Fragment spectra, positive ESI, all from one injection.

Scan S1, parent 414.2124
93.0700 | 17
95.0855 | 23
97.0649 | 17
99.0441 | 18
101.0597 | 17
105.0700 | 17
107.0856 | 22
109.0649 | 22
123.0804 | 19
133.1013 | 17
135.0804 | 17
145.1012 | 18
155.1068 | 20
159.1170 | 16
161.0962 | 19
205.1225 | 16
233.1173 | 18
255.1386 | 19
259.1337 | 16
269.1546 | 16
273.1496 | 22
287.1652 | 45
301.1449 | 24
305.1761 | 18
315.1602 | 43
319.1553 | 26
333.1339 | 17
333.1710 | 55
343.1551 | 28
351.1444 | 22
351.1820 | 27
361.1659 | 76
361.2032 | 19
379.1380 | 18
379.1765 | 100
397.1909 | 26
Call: C20H32NO8+; most likely C20H28O8 as [M+NH4]+. No structure assigned. tR 383 s.
Peak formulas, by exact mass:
  93.0700 = C7H9+
  95.0855 = C7H11+
  97.0649 = C6H9O+
  99.0441 = C5H7O2+
  101.0597 = C5H9O2+
  105.0700 = C8H9+
  107.0856 = C8H11+
  109.0649 = C7H9O+
  123.0804 = C8H11O+
  133.1013 = C10H13+
  135.0804 = C9H11O+
  145.1012 = C11H13+
  155.1068 = C9H15O2+
  159.1170 = C12H15+
  161.0962 = C11H13O+
  205.1225 = C13H17O2+
  233.1173 = C14H17O3+
  255.1386 = C17H19O2+
  269.1546 = C18H21O2+
  273.1496 = C17H21O3+
  287.1652 = C18H23O3+
  315.1602 = C19H23O4+ (loss of CH9NO4)
  333.1339 = C18H21O6+ (loss of C2H11NO2)
  343.1551 = C20H23O5+ (loss of H9NO3)
  351.1444 = C18H23O7+ (loss of C2H9NO)

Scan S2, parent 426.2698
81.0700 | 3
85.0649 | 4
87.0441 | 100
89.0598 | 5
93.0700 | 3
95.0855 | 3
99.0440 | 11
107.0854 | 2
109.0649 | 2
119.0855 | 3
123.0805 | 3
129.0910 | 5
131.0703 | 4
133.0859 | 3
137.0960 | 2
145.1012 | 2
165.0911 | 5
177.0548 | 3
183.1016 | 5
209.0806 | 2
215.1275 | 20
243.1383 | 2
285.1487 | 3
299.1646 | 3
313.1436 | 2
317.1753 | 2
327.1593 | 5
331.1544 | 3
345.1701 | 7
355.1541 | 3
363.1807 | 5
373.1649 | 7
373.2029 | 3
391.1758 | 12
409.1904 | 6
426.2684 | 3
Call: C19H40NO9+; most likely C19H36O9 as [M+NH4]+. No structure assigned. A better scan would help confirm this. tR 386 s.
Peak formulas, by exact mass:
  87.0441 = C4H7O2+
  89.0598 = C4H9O2+
  99.0440 = C5H7O2+
  129.0910 = C7H13O2+
  165.0911 = C10H13O2+
  183.1016 = C10H15O3+
  215.1275 = C11H19O4+
  426.2684 = precursor

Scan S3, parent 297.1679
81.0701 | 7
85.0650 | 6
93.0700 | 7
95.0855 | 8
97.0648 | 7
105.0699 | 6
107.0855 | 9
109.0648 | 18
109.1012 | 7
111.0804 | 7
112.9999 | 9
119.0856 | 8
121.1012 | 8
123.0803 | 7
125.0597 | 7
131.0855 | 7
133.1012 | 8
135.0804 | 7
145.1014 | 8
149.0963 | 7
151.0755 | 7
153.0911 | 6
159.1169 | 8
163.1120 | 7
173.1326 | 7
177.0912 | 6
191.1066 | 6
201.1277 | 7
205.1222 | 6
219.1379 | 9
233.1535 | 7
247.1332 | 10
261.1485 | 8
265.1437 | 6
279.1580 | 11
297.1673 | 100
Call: Ion formula probably C14H26NaO5+. This ion alone may not settle the call. tR 401 s.
Peak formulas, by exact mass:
  81.0701 = C6H9+
  85.0650 = C5H9O+
  93.0700 = C7H9+
  95.0855 = C7H11+
  97.0648 = C6H9O+
  105.0699 = C8H9+
  107.0855 = C8H11+
  109.0648 = C7H9O+
  109.1012 = C8H13+
  111.0804 = C7H11O+
  119.0856 = C9H11+
  123.0803 = C8H11O+
  125.0597 = C7H9O2+
  131.0855 = C10H11+
  133.1012 = C10H13+
  135.0804 = C9H11O+
  145.1014 = C11H13+
  149.0963 = C10H13O+
  151.0755 = C9H11O2+
  153.0911 = C9H13O2+
  159.1169 = C12H15+
  163.1120 = C11H15O+
  173.1326 = C13H17+
  177.0912 = C11H13O2+
  191.1066 = C12H15O2+
  201.1277 = C14H17O+ (loss of H9NaO4)
  205.1222 = C13H17O2+ (loss of CH9NaO3)
  219.1379 = C14H19O2+ (loss of H7NaO3)
  297.1673 = precursor

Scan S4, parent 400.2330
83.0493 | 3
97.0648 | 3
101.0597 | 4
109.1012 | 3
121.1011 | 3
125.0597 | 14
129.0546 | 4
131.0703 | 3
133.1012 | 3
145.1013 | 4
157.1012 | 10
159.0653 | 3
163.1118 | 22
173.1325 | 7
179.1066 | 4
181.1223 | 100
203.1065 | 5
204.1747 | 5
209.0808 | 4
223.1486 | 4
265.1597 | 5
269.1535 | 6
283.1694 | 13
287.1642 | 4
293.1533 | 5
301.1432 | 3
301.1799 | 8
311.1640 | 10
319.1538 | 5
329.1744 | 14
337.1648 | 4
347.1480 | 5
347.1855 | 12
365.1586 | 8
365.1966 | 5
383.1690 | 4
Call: C20H34NO7+; most likely C20H30O7 as [M+NH4]+. No structure assigned. A better scan would help confirm this. tR 395 s.
Peak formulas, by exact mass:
  125.0597 = C7H9O2+
  145.1013 = C11H13+
  157.1012 = C12H13+
  163.1118 = C11H15O+
  173.1325 = C13H17+
  181.1223 = C11H17O2+
  203.1065 = C13H15O2+
  204.1747 = C14H22N+
  265.1597 = C19H21O+
  269.1535 = C18H21O2+
  283.1694 = C19H23O2+
  301.1799 = C19H25O3+ (loss of CH9NO4)
  311.1640 = C20H23O3+ (loss of H11NO4)
  319.1538 = C18H23O5+ (loss of C2H11NO2)
  329.1744 = C20H25O4+ (loss of H9NO3)
  347.1855 = C20H27O5+ (loss of 2 H2O + NH3)
  365.1966 = C20H29O6+ (loss of H2O + NH3)

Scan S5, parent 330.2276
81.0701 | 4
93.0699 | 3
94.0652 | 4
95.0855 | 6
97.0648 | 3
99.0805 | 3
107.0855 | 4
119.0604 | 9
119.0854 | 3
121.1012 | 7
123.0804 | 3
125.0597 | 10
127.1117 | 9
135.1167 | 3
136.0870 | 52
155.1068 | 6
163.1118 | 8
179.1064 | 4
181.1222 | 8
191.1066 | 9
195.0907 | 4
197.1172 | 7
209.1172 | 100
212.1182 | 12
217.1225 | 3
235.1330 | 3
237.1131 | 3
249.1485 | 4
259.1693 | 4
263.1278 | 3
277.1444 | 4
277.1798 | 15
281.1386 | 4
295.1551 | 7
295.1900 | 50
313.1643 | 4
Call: C17H32NO5+; most likely C17H28O5 as [M+NH4]+. No structure assigned. tR 417 s.

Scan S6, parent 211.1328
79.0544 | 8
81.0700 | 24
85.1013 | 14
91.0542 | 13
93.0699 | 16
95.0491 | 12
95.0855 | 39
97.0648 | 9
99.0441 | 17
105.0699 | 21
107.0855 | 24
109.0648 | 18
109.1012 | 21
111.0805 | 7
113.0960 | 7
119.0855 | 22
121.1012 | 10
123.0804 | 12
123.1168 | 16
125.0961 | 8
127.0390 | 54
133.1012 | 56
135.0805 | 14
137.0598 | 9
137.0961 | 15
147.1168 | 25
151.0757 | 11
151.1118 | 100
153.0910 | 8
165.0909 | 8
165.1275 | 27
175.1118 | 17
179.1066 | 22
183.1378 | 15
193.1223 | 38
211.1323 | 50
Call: Tentatively Jasmonic acid, CCC=CCC1C(=O)CCC1CC(=O)O or a related isomer (C12H18O3, [M+H]+). tR 407 s.
Structure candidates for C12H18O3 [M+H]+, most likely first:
  Jasmonic acid, CCC=CCC1C(=O)CCC1CC(=O)O 44%
  not listed 56%
Peak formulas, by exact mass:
  79.0544 = C6H7+
  81.0700 = C6H9+
  85.1013 = C6H13+
  91.0542 = C7H7+
  93.0699 = C7H9+
  95.0491 = C6H7O+
  95.0855 = C7H11+
  97.0648 = C6H9O+
  99.0441 = C5H7O2+
  105.0699 = C8H9+
  107.0855 = C8H11+
  109.0648 = C7H9O+
  109.1012 = C8H13+
  111.0805 = C7H11O+
  113.0960 = C7H13O+ (loss of C5H6O2)
  119.0855 = C9H11+ (loss of C3H8O3)
  123.0804 = C8H11O+ (loss of C4H8O2)
  123.1168 = C9H15+ (loss of C3H4O3)
  125.0961 = C8H13O+ (loss of C4H6O2)
  127.0390 = C6H7O3+ (loss of C6H12)
  133.1012 = C10H13+ (loss of C2H6O3)
  135.0805 = C9H11O+ (loss of C3H8O2)
  137.0598 = C8H9O2+ (loss of C4H10O)
  137.0961 = C9H13O+ (loss of C3H6O2)
  147.1168 = C11H15+ (loss of CH2O2 + H2O)
  151.0757 = C9H11O2+ (loss of C3H8O)
  151.1118 = C10H15O+ (loss of C2H4O2)
  153.0910 = C9H13O2+ (loss of C3H6O)
  165.0909 = C10H13O2+ (loss of C2H6O)
  165.1275 = C11H17O+ (loss of CH2O2)
  175.1118 = C12H15O+ (loss of 2 H2O)
  179.1066 = C11H15O2+ (loss of CH4O)
  183.1378 = C11H19O2+ (loss of CO)
  193.1223 = C12H17O2+ (loss of H2O)
  211.1323 = precursor

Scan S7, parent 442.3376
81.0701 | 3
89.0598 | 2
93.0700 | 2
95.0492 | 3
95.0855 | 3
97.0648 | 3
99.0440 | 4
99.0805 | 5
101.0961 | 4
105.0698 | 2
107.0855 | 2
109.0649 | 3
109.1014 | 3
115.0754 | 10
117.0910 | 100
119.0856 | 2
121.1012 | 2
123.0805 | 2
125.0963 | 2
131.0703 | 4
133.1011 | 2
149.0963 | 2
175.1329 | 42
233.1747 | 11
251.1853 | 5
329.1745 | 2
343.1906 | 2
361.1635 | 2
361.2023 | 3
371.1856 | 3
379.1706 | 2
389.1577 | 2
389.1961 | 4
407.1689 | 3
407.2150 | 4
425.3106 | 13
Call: Likely PPG (7), CC(O)COC(C)COC(C)COC(C)COC(C)COC(C)COC(C)CO (C21H44O8, [M+NH4]+). tR 426 s.
Structure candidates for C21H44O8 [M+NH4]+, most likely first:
  PPG (7), CC(O)COC(C)COC(C)COC(C)COC(C)COC(C)COC(C)CO 73%
  CC(O)COCC(C)OCC(C)OCC(C)OCC(C)OCC(C)OCC(C)O 4%
  not listed 23%
Peak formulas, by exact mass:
  99.0440 = C5H7O2+
  99.0805 = C6H11O+
  115.0754 = C6H11O2+
  117.0910 = C6H13O2+
  131.0703 = C6H11O3+
  175.1329 = C9H19O3+
  233.1747 = C12H25O4+
  251.1853 = C12H27O5+
  425.3106 = C21H45O8+ (loss of NH3)

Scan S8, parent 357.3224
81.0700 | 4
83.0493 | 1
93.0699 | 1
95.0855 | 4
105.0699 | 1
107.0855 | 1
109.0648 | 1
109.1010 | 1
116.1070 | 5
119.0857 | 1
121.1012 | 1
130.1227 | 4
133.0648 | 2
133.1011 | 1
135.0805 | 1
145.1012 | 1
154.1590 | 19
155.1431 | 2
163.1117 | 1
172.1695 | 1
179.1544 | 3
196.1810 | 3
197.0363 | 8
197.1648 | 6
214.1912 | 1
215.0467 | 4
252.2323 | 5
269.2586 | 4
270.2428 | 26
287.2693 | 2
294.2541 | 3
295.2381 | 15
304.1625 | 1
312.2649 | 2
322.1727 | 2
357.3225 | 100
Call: Low-mass fragments fit 155.1431 C10H19O+, 154.1590 C10H20N+, 130.1227 C7H16NO+, 119.0857 C9H11+, 116.1070 C6H14NO+, 107.0855 C8H11+, 95.0855 C7H11+, 83.0493 C5H7O+, 81.0700 C6H9+. Candidate ion formulas, none certain: C19H41N4O2+ (78% of fragment height). tR 405 s.

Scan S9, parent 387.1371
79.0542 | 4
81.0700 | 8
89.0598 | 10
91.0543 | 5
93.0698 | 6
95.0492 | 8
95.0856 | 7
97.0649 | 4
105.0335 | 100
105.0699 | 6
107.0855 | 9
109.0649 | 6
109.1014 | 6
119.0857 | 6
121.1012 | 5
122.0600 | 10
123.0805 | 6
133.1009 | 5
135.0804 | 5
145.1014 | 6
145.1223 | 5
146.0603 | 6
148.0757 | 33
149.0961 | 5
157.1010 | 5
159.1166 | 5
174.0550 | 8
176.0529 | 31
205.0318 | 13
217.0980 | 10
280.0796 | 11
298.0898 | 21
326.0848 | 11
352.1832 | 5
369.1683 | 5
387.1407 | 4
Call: C20H23N2O4S+; most likely C20H22N2O4S as [M+H]+. No structure assigned. tR 426 s.
Peak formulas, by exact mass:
  79.0542 = C6H7+
  81.0700 = C6H9+
  91.0543 = C7H7+
  93.0698 = C7H9+
  95.0492 = C6H7O+
  95.0856 = C7H11+
  97.0649 = C6H9O+
  105.0335 = C7H5O+
  105.0699 = C8H9+
  107.0855 = C8H11+
  109.0649 = C7H9O+
  109.1014 = C8H13+
  119.0857 = C9H11+
  122.0600 = C7H8NO+
  123.0805 = C8H11O+
  133.1009 = C10H13+
  135.0804 = C9H11O+
  145.1014 = C11H13+
  145.1223 = C8H17O2+
  146.0603 = C9H8NO+
  148.0757 = C9H10NO+
  149.0961 = C10H13O+
  157.1010 = C12H13+
  159.1166 = C12H15+
  174.0550 = C10H8NO2+
  176.0529 = C10H10NS+
  205.0318 = C11H9O2S+
  217.0980 = C12H13N2O2+
  280.0796 = C17H14NOS+
  298.0898 = C17H16NO2S+ (loss of C3H7NO2)
  326.0848 = C18H16NO3S+ (loss of C2H7NO)
  387.1407 = precursor

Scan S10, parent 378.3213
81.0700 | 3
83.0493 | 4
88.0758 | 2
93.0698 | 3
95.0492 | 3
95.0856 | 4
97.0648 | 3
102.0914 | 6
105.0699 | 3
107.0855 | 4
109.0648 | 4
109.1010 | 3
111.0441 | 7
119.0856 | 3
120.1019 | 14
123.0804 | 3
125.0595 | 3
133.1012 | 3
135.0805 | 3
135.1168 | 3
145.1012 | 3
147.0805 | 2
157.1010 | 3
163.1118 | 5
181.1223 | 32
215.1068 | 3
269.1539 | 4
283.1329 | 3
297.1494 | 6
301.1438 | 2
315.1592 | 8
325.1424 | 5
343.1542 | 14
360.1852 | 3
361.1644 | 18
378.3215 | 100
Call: Low-mass fragments fit 163.1118 C11H15O+, 157.1010 C12H13+, 145.1012 C11H13+, 135.1168 C10H15+, 135.0805 C9H11O+, 133.1012 C10H13+, 125.0595 C7H9O2+, 123.0804 C8H11O+, 120.1019 C5H14NO2+, 119.0856 C9H11+, 111.0441 C6H7O2+, 109.1010 C8H13+, 109.0648 C7H9O+, 107.0855 C8H11+, 105.0699 C8H9+, 102.0914 C5H12NO+, 97.0648 C6H9O+, 95.0856 C7H11+, 95.0492 C6H7O+, 93.0698 C7H9+, 88.0758 C4H10NO+, 83.0493 C5H7O+, 81.0700 C6H9+. tR 394 s.

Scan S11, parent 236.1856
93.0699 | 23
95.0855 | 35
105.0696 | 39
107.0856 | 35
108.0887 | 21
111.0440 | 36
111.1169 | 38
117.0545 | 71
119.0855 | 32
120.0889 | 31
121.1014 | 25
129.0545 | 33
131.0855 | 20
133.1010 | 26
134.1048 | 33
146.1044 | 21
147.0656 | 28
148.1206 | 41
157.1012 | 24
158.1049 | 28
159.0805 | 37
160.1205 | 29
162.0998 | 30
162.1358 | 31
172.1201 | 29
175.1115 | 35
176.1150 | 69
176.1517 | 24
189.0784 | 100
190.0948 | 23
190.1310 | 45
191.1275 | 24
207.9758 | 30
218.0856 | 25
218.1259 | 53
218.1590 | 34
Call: Ion formula probably C11H26NO4+. A better scan would help confirm this. tR 425 s.

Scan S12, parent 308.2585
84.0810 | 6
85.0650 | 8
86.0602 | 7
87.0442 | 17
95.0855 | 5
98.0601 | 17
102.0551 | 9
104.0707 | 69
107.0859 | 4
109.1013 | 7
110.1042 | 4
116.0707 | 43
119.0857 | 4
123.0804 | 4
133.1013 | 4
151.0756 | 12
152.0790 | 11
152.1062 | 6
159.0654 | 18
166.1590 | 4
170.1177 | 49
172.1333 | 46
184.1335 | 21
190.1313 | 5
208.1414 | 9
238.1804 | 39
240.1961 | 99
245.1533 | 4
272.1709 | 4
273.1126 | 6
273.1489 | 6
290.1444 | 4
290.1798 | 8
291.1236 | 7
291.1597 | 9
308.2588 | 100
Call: Ion formula probably C19H34NO2+. tR 414 s.
Peak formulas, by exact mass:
  84.0810 = C5H10N+
  85.0650 = C5H9O+
  86.0602 = C4H8NO+
  87.0442 = C4H7O2+
  95.0855 = C7H11+
  98.0601 = C5H8NO+
  102.0551 = C4H8NO2+
  104.0707 = C4H10NO2+
  109.1013 = C8H13+
  116.0707 = C5H10NO2+
  119.0857 = C9H11+
  123.0804 = C8H11O+
  133.1013 = C10H13+
  151.0756 = C9H11O2+
  152.1062 = C9H14NO+
  166.1590 = C11H20N+
  170.1177 = C9H16NO2+
  172.1333 = C9H18NO2+
  184.1335 = C10H18NO2+
  238.1804 = C14H24NO2+ (loss of C5H10)
  240.1961 = C14H26NO2+ (loss of C5H8)
  308.2588 = precursor

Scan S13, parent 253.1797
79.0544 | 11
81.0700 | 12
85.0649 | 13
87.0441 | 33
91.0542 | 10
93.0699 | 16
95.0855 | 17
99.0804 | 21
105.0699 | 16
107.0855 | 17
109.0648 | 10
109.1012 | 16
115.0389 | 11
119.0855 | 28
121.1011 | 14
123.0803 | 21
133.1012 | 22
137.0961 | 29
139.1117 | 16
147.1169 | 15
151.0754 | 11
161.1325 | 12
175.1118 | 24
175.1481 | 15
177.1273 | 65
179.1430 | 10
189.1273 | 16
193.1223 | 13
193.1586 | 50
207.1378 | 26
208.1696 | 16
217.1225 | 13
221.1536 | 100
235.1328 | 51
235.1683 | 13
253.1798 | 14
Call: C15H25O3+; most likely C15H24O3 as [M+H]+. No structure assigned. tR 426 s.
Peak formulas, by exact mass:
  79.0544 = C6H7+
  81.0700 = C6H9+
  85.0649 = C5H9O+
  87.0441 = C4H7O2+
  91.0542 = C7H7+
  93.0699 = C7H9+
  95.0855 = C7H11+
  99.0804 = C6H11O+
  105.0699 = C8H9+
  107.0855 = C8H11+
  109.0648 = C7H9O+
  109.1012 = C8H13+
  115.0389 = C5H7O3+
  119.0855 = C9H11+
  123.0803 = C8H11O+
  133.1012 = C10H13+
  137.0961 = C9H13O+
  139.1117 = C9H15O+
  147.1169 = C11H15+
  151.0754 = C9H11O2+
  161.1325 = C12H17+ (loss of C3H8O3)
  175.1118 = C12H15O+ (loss of C3H10O2)
  175.1481 = C13H19+ (loss of C2H6O3)
  177.1273 = C12H17O+ (loss of C3H8O2)
  179.1430 = C12H19O+ (loss of C3H6O2)
  189.1273 = C13H17O+ (loss of C2H8O2)
  193.1223 = C12H17O2+ (loss of C3H8O)
  193.1586 = C13H21O+ (loss of C2H4O2)
  207.1378 = C13H19O2+ (loss of C2H6O)
  221.1536 = C14H21O2+ (loss of CH4O)
  253.1798 = precursor

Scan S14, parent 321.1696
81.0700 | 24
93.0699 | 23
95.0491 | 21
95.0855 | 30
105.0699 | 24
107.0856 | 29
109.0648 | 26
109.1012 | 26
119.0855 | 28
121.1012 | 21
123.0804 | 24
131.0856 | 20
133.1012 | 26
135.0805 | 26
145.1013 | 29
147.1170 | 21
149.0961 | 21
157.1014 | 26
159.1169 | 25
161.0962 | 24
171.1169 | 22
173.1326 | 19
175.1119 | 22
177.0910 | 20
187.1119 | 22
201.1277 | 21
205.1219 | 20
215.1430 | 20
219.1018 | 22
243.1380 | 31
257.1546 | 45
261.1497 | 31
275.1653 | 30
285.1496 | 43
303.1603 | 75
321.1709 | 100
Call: C18H25O5+; most likely C18H24O5 as [M+H]+. No structure assigned. tR 385 s.
Peak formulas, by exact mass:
  81.0700 = C6H9+
  93.0699 = C7H9+
  95.0491 = C6H7O+
  95.0855 = C7H11+
  105.0699 = C8H9+
  107.0856 = C8H11+
  109.0648 = C7H9O+
  109.1012 = C8H13+
  119.0855 = C9H11+
  123.0804 = C8H11O+
  131.0856 = C10H11+
  133.1012 = C10H13+
  135.0805 = C9H11O+
  145.1013 = C11H13+
  147.1170 = C11H15+
  149.0961 = C10H13O+
  157.1014 = C12H13+
  159.1169 = C12H15+
  161.0962 = C11H13O+
  171.1169 = C13H15+
  173.1326 = C13H17+
  175.1119 = C12H15O+
  177.0910 = C11H13O2+
  187.1119 = C13H15O+
  201.1277 = C14H17O+
  205.1219 = C13H17O2+
  215.1430 = C15H19O+
  219.1018 = C13H15O3+
  243.1380 = C16H19O2+ (loss of C2H6O3)
  257.1546 = C17H21O2+ (loss of CH2O2 + H2O)
  285.1496 = C18H21O3+ (loss of 2 H2O)
  321.1709 = precursor

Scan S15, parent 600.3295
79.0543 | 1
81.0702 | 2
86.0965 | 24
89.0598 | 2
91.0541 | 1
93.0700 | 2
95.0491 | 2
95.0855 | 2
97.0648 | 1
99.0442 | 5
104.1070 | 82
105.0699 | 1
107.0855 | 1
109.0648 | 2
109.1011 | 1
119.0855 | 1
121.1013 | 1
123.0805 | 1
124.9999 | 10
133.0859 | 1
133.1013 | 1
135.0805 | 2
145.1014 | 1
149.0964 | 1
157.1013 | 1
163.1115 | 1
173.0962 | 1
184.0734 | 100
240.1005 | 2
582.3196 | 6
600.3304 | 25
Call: C30H51NO9P+; most likely C30H50NO9P as [M+H]+. No structure assigned. tR 429 s.
Peak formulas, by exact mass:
  86.0965 = C5H12N+
  99.0442 = C5H7O2+
  104.1070 = C5H14NO+
  124.9999 = C2H6O4P+
  184.0734 = C5H15NO4P+
  582.3196 = C30H49NO8P+ (loss of H2O)
  600.3304 = precursor

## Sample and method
Source given for the study: environmental samples
Mass spectrometer: Q Exactive
Study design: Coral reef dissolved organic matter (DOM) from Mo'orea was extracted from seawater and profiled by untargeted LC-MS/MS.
Material: seawater DOM (PPL extract)
Setting: coral reef, Mo'orea
Method: Q Exactive LC-MS/MS, PPL extract
Study: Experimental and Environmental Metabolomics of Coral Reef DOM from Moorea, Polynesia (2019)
